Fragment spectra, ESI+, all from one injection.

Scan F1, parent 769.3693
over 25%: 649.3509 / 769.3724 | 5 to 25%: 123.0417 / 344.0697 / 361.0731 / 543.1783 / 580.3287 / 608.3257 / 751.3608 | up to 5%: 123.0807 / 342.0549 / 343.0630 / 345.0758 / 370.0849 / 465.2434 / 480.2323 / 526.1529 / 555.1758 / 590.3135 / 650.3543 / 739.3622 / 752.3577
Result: Neutral losses: H2O to 751.3608. By mass alone: 123.0807 C8H11O+. RT 8.1 min.

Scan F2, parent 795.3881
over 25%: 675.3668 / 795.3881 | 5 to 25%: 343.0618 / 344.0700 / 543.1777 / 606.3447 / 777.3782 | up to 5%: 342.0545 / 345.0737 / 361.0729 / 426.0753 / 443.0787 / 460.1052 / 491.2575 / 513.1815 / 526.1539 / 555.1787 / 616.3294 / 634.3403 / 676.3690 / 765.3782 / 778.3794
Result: Neutral losses: H2O to 777.3782, CH2O to 765.3782. RT 8.2 min.

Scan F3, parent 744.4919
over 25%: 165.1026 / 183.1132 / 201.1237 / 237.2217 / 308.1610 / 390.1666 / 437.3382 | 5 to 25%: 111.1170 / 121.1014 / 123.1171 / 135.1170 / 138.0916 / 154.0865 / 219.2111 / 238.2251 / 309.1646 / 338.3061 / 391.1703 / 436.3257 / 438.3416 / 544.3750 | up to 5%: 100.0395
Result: Likely Nocardichelin A, CCCCCCCCCCCCCC=CC(=O)N(O)CCCCCNC(=O)CCC(=O)N(O)CCCCCNC(=O)C1COC(c2ccccc2O)=N1 or a close isomer (C40H65N5O8, [M+H]+). Likely class: Carboxylic acids and derivatives. Confidence 0.71. RT 8.2 min.
Possible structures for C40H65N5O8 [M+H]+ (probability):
- Nocardichelin A, CCCCCCCCCCCCCC=CC(=O)N(O)CCCCCNC(=O)CCC(=O)N(O)CCCCCNC(=O)C1COC(c2ccccc2O)=N1, p=0.71
- none of these, p=0.29
Peak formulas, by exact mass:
- 544.3750: C31H50N3O5+
- 437.3382: C25H45N2O4+
- 436.3257: C22H46NO7+
- 390.1666: C19H24N3O6+
- 338.3061: C21H40NO2+
- 308.1610: C15H22N3O4+
- 237.2217: C16H29O+
- 219.2111: C16H27+
- 201.1237: C9H17N2O3+
- 183.1132: C9H15N2O2+
- 165.1026: C9H13N2O+
- 154.0865: C8H12NO2+
- 138.0916: C8H12NO+
- 135.1170: C10H15+
- 123.1171: C9H15+
- 121.1014: C9H13+
- 111.1170: C8H15+
- 100.0395: C4H6NO2+

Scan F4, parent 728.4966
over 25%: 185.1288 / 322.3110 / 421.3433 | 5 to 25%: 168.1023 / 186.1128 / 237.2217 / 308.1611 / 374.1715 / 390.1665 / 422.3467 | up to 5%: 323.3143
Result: Ion formula probably C40H66N5O7+. A better scan would help confirm this. Confidence 0.80. RT 8.2 min.
Peak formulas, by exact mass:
- 421.3433: C25H45N2O3+
- 390.1665: C19H24N3O6+
- 374.1715: C19H24N3O5+
- 322.3110: C21H40NO+
- 308.1611: C15H22N3O4+
- 237.2217: C16H29O+
- 186.1128: C9H16NO3+
- 185.1288: C9H17N2O2+
- 168.1023: C9H14NO2+

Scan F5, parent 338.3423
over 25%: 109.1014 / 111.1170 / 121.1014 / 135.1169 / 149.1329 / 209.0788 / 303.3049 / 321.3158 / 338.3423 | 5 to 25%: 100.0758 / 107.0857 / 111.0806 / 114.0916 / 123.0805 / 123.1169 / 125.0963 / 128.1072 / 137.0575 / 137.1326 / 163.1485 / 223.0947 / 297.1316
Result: Tentatively the lipid FA 22:1 amide (C22H43NO, [M+H]+). Confidence 0.59. RT 8.3 min.
Peak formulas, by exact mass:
- 338.3423: C22H44NO+ (precursor)
- 321.3158: C22H41O+ (loss of NH3)
- 303.3049: C22H39+ (loss of H2O + NH3)
- 163.1485: C12H19+ (loss of C10H25NO)
- 149.1329: C11H17+ (loss of C11H27NO)
- 137.1326: C10H17+
- 135.1169: C10H15+
- 128.1072: C7H14NO+
- 125.0963: C8H13O+
- 123.1169: C9H15+
- 123.0805: C8H11O+
- 121.1014: C9H13+
- 114.0916: C6H12NO+
- 111.1170: C8H15+
- 111.0806: C7H11O+
- 109.1014: C8H13+
- 107.0857: C8H11+
- 100.0758: C5H10NO+

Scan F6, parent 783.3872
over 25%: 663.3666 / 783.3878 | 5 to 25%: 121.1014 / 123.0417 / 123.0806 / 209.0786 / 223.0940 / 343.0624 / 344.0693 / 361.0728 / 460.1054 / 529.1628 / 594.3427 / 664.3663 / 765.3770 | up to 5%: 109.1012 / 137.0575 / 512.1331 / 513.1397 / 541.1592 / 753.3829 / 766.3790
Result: Neutral losses: H2O to 765.3770. By mass alone: 123.0806 C8H11O+, 121.1014 C9H13+, 109.1012 C8H13+. RT 8.3 min.

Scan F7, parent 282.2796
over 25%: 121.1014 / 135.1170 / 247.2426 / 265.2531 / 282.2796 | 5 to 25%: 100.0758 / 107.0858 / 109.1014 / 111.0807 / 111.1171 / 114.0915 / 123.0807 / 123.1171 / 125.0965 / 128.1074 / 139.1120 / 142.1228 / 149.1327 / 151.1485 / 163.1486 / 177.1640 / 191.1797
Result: Tentatively the lipid FA 18:1 amide (C18H35NO, [M+H]+). Confidence 0.52. RT 8.3 min.
Peak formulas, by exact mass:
- 282.2796: C18H36NO+ (precursor)
- 265.2531: C18H33O+ (loss of NH3)
- 247.2426: C18H31+ (loss of H2O + NH3)
- 151.1485: C11H19+ (loss of C7H17NO)
- 149.1327: C11H17+ (loss of C7H19NO)
- 142.1228: C8H16NO+ (loss of C10H20)
- 139.1120: C9H15O+ (loss of C9H21N)
- 135.1170: C10H15+ (loss of C8H21NO)
- 128.1074: C7H14NO+ (loss of C11H22)
- 125.0965: C8H13O+ (loss of C10H23N)
- 123.1171: C9H15+ (loss of C9H21NO)
- 123.0807: C8H11O+ (loss of C10H25N)
- 121.1014: C9H13+ (loss of C9H23NO)
- 114.0915: C6H12NO+ (loss of C12H24)
- 111.1171: C8H15+ (loss of C10H21NO)
- 111.0807: C7H11O+ (loss of C11H25N)
- 109.1014: C8H13+ (loss of C10H23NO)
- 107.0858: C8H11+ (loss of C10H25NO)
- 100.0758: C5H10NO+ (loss of C13H26)

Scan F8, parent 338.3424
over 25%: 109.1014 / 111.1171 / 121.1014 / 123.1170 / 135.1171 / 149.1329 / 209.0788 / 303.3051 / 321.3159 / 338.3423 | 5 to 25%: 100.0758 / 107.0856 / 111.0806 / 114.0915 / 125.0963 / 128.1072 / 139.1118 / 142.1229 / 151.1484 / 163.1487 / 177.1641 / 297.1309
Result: Tentatively the lipid FA 22:1 amide (C22H43NO, [M+H]+). Confidence 0.59. RT 8.3 min.
Peak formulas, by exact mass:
- 338.3423: C22H44NO+ (precursor)
- 321.3159: C22H41O+ (loss of NH3)
- 303.3051: C22H39+ (loss of H2O + NH3)
- 177.1641: C13H21+ (loss of C9H23NO)
- 163.1487: C12H19+ (loss of C10H25NO)
- 151.1484: C11H19+ (loss of C11H25NO)
- 149.1329: C11H17+ (loss of C11H27NO)
- 142.1229: C8H16NO+ (loss of C14H28)
- 139.1118: C9H15O+ (loss of C13H29N)
- 135.1171: C10H15+
- 128.1072: C7H14NO+
- 125.0963: C8H13O+
- 123.1170: C9H15+
- 121.1014: C9H13+
- 114.0915: C6H12NO+
- 111.1171: C8H15+
- 111.0806: C7H11O+
- 109.1014: C8H13+
- 107.0856: C8H11+
- 100.0758: C5H10NO+

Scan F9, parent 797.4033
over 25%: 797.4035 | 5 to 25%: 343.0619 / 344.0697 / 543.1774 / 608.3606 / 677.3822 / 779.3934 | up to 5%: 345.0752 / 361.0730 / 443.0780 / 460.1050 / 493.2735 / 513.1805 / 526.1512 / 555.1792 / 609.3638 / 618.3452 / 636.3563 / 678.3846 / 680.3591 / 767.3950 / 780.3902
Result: Neutral losses: H2O to 779.3934, CH2O to 767.3950. RT 8.4 min.

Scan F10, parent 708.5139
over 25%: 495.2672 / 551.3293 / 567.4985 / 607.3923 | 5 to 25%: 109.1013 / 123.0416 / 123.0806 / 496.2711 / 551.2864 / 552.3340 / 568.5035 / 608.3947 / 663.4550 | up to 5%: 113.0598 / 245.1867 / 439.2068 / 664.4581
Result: Ion formula probably C37H75NO9P+. A better scan would help confirm this. RT 8.4 min.

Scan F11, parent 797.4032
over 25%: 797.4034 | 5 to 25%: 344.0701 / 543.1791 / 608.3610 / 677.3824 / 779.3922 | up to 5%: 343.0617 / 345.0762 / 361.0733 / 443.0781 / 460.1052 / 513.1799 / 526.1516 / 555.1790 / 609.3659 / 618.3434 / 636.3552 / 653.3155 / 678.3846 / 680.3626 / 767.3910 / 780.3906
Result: Neutral losses: H2O to 779.3922. RT 8.5 min.

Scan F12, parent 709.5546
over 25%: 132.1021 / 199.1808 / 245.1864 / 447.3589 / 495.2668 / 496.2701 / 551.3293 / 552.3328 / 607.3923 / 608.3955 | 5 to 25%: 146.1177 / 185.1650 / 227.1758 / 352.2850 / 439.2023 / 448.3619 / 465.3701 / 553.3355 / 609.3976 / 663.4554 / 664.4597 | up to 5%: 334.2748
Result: By mass alone: 146.1177 C7H16NO2+, 132.1021 C6H14NO2+. RT 8.5 min.

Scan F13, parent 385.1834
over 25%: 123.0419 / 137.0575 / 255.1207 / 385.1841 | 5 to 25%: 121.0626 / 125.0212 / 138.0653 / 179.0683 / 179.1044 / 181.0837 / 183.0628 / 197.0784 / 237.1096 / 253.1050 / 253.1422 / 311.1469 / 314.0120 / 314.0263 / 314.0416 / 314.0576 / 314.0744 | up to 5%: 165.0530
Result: Ion formula probably C17H30NaO8+. Confidence 0.60. RT 10.2 min.
Peak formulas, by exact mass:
- 385.1841: C17H30NaO8+ (precursor)
- 311.1469: C14H24NaO6+ (loss of C3H6O2)
- 255.1207: C11H20NaO5+ (loss of C6H10O3)
- 253.1422: C12H22NaO4+ (loss of C5H8O4)
- 253.1050: C11H18NaO5+ (loss of C6H12O3)
- 237.1096: C11H18NaO4+ (loss of C6H12O4)
- 197.0784: C8H14NaO4+ (loss of C9H16O4)
- 183.0628: C7H12NaO4+
- 181.0837: C8H14NaO3+
- 179.1044: C9H16NaO2+
- 179.0683: C8H12NaO3+
- 137.0575: C6H10NaO2+
- 125.0212: C4H6NaO3+
- 123.0419: C5H8NaO2+
- 121.0626: C6H10NaO+

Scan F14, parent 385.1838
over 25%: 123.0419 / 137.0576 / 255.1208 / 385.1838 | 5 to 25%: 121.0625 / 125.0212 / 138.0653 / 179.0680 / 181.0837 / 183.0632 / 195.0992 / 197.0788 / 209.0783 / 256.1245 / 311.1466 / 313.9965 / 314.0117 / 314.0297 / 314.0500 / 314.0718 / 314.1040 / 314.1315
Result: Ion formula probably C17H30NaO8+. Confidence 0.60. RT 10.4 min.
Peak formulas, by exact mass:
- 385.1838: C17H30NaO8+ (precursor)
- 311.1466: C14H24NaO6+ (loss of C3H6O2)
- 255.1208: C11H20NaO5+ (loss of C6H10O3)
- 209.0783: C9H14NaO4+ (loss of C8H16O4)
- 197.0788: C8H14NaO4+ (loss of C9H16O4)
- 195.0992: C9H16NaO3+ (loss of C8H14O5)
- 183.0632: C7H12NaO4+
- 181.0837: C8H14NaO3+
- 179.0680: C8H12NaO3+
- 137.0576: C6H10NaO2+
- 125.0212: C4H6NaO3+
- 123.0419: C5H8NaO2+
- 121.0625: C6H10NaO+

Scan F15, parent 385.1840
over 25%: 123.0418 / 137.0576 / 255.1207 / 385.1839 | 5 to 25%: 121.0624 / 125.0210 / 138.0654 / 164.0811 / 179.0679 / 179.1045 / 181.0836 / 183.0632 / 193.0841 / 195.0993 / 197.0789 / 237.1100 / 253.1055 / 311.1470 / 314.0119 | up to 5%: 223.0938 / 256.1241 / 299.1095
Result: Ion formula probably C17H30NaO8+. Confidence 0.60. RT 10.6 min.
Peak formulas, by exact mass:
- 385.1839: C17H30NaO8+ (precursor)
- 311.1470: C14H24NaO6+ (loss of C3H6O2)
- 299.1095: C12H20NaO7+ (loss of C5H10O)
- 255.1207: C11H20NaO5+ (loss of C6H10O3)
- 253.1055: C11H18NaO5+ (loss of C6H12O3)
- 237.1100: C11H18NaO4+ (loss of C6H12O4)
- 223.0938: C10H16NaO4+ (loss of C7H14O4)
- 197.0789: C8H14NaO4+ (loss of C9H16O4)
- 195.0993: C9H16NaO3+ (loss of C8H14O5)
- 193.0841: C9H14NaO3+ (loss of C8H16O5)
- 183.0632: C7H12NaO4+
- 181.0836: C8H14NaO3+
- 179.1045: C9H16NaO2+
- 179.0679: C8H12NaO3+
- 137.0576: C6H10NaO2+
- 125.0210: C4H6NaO3+
- 123.0418: C5H8NaO2+
- 121.0624: C6H10NaO+

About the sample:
Source: Streptomyces sp.
Instrument: Q Exactive
Preparation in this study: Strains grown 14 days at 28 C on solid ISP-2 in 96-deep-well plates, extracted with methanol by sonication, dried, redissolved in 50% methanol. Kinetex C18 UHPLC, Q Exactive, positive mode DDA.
Sample metadata: method: C18 reversed phase, positive mode DDA, Q Exactive; material: culture extract; medium: ISP-2 agar; time: 14 days; extract: methanol
Project: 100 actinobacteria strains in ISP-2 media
Keywords: Streptomyces, Natural Products, Actinobacteria
Repository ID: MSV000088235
